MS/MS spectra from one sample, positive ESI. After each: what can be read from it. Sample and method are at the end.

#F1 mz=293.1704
293.170|100 "C15H26NaO4+ (precursor)"
275.198|15
151.110|12 "C10H15O+ (loss of C5H11NaO3)"
149.095|8 "C10H13O+ (loss of C5H13NaO3)"
163.110|7 "C11H15O+ (loss of C4H11NaO3)"
261.195|5
135.116|5 "C10H15+ (loss of C5H11NaO4)"
121.100|5 "C9H13+ (loss of C6H13NaO4)"
229.072|4
133.100|4 "C10H13+ (loss of C5H13NaO4)"
145.100|4 "C11H13+ (loss of C4H13NaO4)"
131.084|4 "C10H11+ (loss of C5H15NaO4)"
159.115|4 "C12H15+ (loss of C3H11NaO4)"
177.126|3 "C12H17O+ (loss of C3H9NaO3)"
123.116|3 "C9H15+ (loss of C6H11NaO4)"
147.115|3 "C11H15+ (loss of C4H11NaO4)"
135.079|3 "C9H11O+ (loss of C6H15NaO3)"
223.131|3 "C13H19O3+ (loss of C2H7NaO)"
123.079|3 "C8H11O+ (loss of C7H15NaO3)"
137.095|3 "C9H13O+ (loss of C6H13NaO3)"
191.141|3 "C13H19O+ (loss of C2H7NaO3)"
257.188|3
Assignment: Tentative composition C15H26NaO4+. This ion alone may not settle the call. Observed at 9.0 min.

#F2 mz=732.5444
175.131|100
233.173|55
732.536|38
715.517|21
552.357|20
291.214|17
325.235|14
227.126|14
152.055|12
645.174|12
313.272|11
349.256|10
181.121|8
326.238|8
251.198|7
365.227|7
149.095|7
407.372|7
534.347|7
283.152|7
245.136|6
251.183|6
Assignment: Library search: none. Ranked ion formulas (unconfirmed): C40H75N3NaO7+ 0.12. Mass differences fit NH3 to 715.517. Fragments with one fitting formula: 149.095 C10H13O+. Observed at 8.9 min.

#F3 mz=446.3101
136.061|100 "C5H6N5+"
446.309|87 "C24H40N5O3+ (precursor)"
279.229|5 "C18H31O2+ (loss of C6H9N5O)"
414.283|3
150.126|3
Assignment: Tentative composition C24H40N5O3+. Observed at 8.6 min.
Chance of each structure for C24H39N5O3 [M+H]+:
COC(=O)CCCCCCCCCCCCCCCCC(=O)Nc1ncnc2nc[nH]c12 (in silico), p=0.11
other, p=0.89

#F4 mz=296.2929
296.292|100 "C19H38NO+ (precursor)"
210.220|93 "C14H28N+ (loss of C5H10O)"
196.204|69 "C13H26N+ (loss of C6H12O)"
278.218|15
148.037|15
148.030|11
209.188|9 "C14H25O+ (loss of C5H13N)"
148.023|9
121.100|8 "C9H13+ (loss of C10H25NO)"
148.043|8
135.116|7 "C10H15+ (loss of C9H23NO)"
219.209|6 "C16H27+ (loss of C3H11NO)"
148.050|6
123.116|6 "C9H15+ (loss of C10H23NO)"
236.198|6
148.056|6
250.214|5
148.017|5
254.281|4 "C17H36N+ (loss of C2H2O)"
237.219|4 "C16H29O+ (loss of C3H9N)"
125.095|4 "C8H13O+ (loss of C11H25N)"
149.131|4
Assignment: Tentative composition C19H38NO+. Observed at 8.8 min.

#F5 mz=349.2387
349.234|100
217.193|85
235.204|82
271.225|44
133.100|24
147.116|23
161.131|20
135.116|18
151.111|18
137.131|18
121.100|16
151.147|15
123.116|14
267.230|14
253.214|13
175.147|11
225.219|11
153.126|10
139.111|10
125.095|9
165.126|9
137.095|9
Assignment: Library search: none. Ranked ion formulas (unconfirmed): C18H37O4S+ 0.89. If right, neutral C18H36O4S, [M+H]+. Assuming C18H37O4S+: main product ions: 271.225 C16H31O3+, 267.230 C17H31O2+, 253.214 C16H29O2+, 235.204 C16H27O+, 225.219 C15H29O+, 217.193 C16H25+, 175.147 C13H19+, 165.126 C11H17O+, 161.131 C12H17+, 153.126 C10H17O+, 151.147 C11H19+, 151.111 C10H15O+, 147.116 C11H15+, 139.111 C9H15O+, 137.131 C10H17+, 137.095 C9H13O+, 135.116 C10H15+, 133.100 C10H13+, 125.095 C8H13O+, 123.116 C9H15+, 121.100 C9H13+. Observed at 8.7 min.

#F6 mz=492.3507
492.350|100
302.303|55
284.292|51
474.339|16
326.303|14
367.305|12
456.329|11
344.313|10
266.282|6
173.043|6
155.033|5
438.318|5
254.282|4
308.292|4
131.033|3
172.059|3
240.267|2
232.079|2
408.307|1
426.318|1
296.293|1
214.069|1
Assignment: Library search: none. Ranked ion formulas (unconfirmed): C25H50NO8+ 0.85. If right, neutral C25H49NO8, [M+H]+. Assuming C25H50NO8+: main product ions: 474.339 C25H48NO7+, 456.329 C25H46NO6+, 438.318 C25H44NO5+, 344.313 C20H42NO3+, 326.303 C20H40NO2+, 308.292 C20H38NO+, 302.303 C18H40NO2+, 284.292 C18H38NO+, 266.282 C18H36N+, 254.282 C17H36N+, 173.043 C7H9O5+, 172.059 C7H10NO4+, 155.033 C7H7O4+, 131.033 C5H7O4+. Mass differences fit H2O to 474.339, 2 H2O to 456.329. Observed at 8.7 min.

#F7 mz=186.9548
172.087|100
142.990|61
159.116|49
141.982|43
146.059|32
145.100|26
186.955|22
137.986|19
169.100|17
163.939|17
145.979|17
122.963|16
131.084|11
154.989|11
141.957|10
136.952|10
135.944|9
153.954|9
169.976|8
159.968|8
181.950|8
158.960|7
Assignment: Likely inorganic or metal-containing ion. A better scan would help confirm this. Observed at 8.5 min.

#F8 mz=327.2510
327.250|100 "C19H35O4+ (precursor)"
217.193|54 "C16H25+ (loss of C3H10O4)"
291.193|36
133.100|28 "C10H13+ (loss of C9H22O4)"
235.204|27 "C16H27O+ (loss of C3H8O3)"
277.214|26 "C18H29O2+ (loss of CH6O2)"
121.100|26 "C9H13+"
295.225|25
123.116|24 "C9H15+"
135.116|21 "C10H15+ (loss of C9H20O4)"
147.116|20 "C11H15+ (loss of C8H20O4)"
309.240|20 "C19H33O3+ (loss of H2O)"
309.204|19
161.131|19 "C12H17+ (loss of C7H18O4)"
273.182|17
137.095|16 "C9H13O+ (loss of C10H22O3)"
207.209|15 "C15H27+ (loss of C4H8O4)"
137.131|12 "C10H17+ (loss of C9H18O4)"
174.991|11
149.095|11 "C10H13O+ (loss of C9H22O3)"
141.126|11 "C9H17O+ (loss of C10H18O3)"
151.110|11 "C10H15O+ (loss of C9H20O3)"
Assignment: Tentatively the lipid MG 16:2 (C19H34O4, [M+H]+). Observed at 8.7 min.

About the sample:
Listed for the study as a whole: Synechococcus, environmental samples
Instrument: Orbitrap Fusion
Preparation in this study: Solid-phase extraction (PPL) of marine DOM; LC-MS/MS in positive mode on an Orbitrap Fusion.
Method: positive mode MS2, Orbitrap Fusion
Material: algal extract
Title: DOM Interlab-LCMS 2021 - lab20
Keywords: DOM, Inter-Lab study
